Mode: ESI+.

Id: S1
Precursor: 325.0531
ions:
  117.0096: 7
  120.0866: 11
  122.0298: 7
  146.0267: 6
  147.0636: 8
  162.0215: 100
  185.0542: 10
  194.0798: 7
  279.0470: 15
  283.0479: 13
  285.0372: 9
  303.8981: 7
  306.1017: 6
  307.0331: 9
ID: [M+H]+ of C10H16N2O6S2, probably N,N'-Diacetyl-L-cystine, CC(=O)NC(CSSCC(NC(C)=O)C(=O)O)C(=O)O. This scan alone may not settle the call. Eluted at 1.6 min.
Annotated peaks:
  279.0470 = C9H15N2O4S2+
  185.0542 = C7H9N2O4+
  162.0215 = C5H8NO3S+ (piece *SCC(NC(C)=O)C(=O)O)
  147.0636 = C6H11O4+
  146.0267 = C5H8NO2S+
  117.0096 = C3H5N2OS+
Structure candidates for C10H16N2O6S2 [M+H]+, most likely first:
  N,N'-Diacetyl-L-cystine, CC(=O)NC(CSSCC(NC(C)=O)C(=O)O)C(=O)O: 74%
  other: 26%

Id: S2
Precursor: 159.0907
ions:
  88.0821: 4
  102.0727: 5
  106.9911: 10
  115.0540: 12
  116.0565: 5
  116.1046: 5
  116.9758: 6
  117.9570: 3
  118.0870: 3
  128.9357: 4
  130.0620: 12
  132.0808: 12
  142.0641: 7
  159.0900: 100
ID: Likely formula C10H10N2 ([M+H]+, ion C10H11N2+). Eluted at 2.0 min.

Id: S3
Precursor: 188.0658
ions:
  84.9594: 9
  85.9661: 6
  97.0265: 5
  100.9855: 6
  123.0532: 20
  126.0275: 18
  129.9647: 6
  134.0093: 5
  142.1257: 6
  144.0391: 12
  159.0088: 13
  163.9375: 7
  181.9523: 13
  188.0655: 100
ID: Likely formula C6H9N3O4 ([M+H]+, ion C6H10N3O4+). Eluted at 0.8 min.

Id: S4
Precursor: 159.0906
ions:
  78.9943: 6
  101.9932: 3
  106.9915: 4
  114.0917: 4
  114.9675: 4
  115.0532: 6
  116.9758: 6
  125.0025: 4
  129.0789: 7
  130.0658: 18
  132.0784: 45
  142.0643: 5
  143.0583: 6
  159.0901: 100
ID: Likely formula C10H10N2 ([M+H]+, ion C10H11N2+). This scan alone may not settle the call. Eluted at 2.0 min.
Annotated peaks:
  159.0901 = precursor
  143.0583 = C9H7N2+
  142.0643 = C10H8N+
  132.0784 = C9H10N+
  130.0658 = C9H8N+
  115.0532 = C9H7+
Structure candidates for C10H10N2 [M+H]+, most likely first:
  1,8-Diaminonaphthalene, Nc1cccc2cccc(N)c12: 14%
  1,5-Naphthalenediamine, Nc1cccc2c(N)cccc12: 8%
  other: 78%

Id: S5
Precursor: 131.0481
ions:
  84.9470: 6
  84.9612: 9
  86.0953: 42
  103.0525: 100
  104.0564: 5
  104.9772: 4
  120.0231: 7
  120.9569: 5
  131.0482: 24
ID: Mass differences fit CO to 103.0525. Eluted at 0.9 min.

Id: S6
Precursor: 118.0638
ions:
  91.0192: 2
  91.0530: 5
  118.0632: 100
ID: Composition C8H8N+; not identified further. This scan alone may not settle the call. Eluted at 2.0 min.
Annotated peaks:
  118.0632 = precursor
  91.0530 = C7H7+

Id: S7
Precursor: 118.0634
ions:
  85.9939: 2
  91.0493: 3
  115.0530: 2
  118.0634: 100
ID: Composition C8H8N+; not identified further. This scan alone may not settle the call. Eluted at 2.0 min.

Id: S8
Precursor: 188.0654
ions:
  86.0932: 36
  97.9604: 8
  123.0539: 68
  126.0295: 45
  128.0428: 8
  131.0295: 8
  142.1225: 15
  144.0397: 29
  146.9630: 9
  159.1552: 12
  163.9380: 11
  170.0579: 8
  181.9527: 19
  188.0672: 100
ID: Best ion formula, uncertain: C6H10N3O4+. Eluted at 0.8 min.

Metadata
Organism or sample type: Homo sapiens
Mass spectrometer: maXis
Study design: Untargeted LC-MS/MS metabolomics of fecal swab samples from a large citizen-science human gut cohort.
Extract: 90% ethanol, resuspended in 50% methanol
Material: feces
Clinical group: unhealthy (not otherwise specified)
Data set: AmericanGut3K dataset
